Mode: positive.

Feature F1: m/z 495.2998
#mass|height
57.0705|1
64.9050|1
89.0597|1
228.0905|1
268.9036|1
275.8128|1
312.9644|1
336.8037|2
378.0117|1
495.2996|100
The ion is C29H45NaO3P+. Another ion of the same compound would help confirm this. Eluted at 9.1 min.

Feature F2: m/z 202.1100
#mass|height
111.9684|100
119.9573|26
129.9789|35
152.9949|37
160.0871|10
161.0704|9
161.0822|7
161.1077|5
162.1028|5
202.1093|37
Small ions: 161.1077 C10H13N2+, 161.0822 C8H9N4+, 160.0871 C9H10N3+. Eluted at 9.2 min.

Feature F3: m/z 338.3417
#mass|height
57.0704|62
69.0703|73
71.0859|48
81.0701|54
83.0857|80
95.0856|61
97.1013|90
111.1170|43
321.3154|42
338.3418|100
Ion C22H44NO+, likely [M+H]+ of C22H43NO; structure open. Estimated probability 0.95. Eluted at 9.3 min.
Fragment ions: 57.0704 C4H9+ | 69.0703 C5H9+ | 71.0859 C5H11+ | 81.0701 C6H9+ | 83.0857 C6H11+ | 95.0856 C7H11+ | 97.1013 C7H13+ | 111.1170 C8H15+ | 321.3154 C22H41O+ (loss of NH3) | 338.3418 C22H44NO+ (precursor)

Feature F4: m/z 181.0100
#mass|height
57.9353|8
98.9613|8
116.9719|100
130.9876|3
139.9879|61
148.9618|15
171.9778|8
Reads as inorganic or metal-containing ion. Estimated probability 0.80. Eluted at 9.0 min.

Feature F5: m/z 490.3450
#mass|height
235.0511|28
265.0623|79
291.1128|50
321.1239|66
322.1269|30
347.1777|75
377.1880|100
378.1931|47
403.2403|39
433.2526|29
Tentative composition C29H49NO3P+. Another ion of the same compound would help confirm this. Eluted at 9.2 min.

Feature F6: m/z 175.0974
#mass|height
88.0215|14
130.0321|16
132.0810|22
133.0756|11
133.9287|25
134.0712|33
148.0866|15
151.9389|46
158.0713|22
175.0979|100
Tentative composition C9H11N4+. The call may need more than this one scan. Eluted at 9.1 min.

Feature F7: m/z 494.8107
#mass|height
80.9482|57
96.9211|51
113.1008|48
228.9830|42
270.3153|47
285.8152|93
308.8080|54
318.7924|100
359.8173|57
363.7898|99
Reads as inorganic or metal-containing ion. Estimated probability 0.65. Eluted at 9.2 min.

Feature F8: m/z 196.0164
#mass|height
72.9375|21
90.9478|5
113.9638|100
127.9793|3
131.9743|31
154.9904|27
Reads as inorganic or metal-containing ion. Estimated probability 0.80. Eluted at 9.1 min.

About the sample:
Instrument: Q Exactive
This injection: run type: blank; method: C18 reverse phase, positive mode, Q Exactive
Study: ONR Primary - plasma
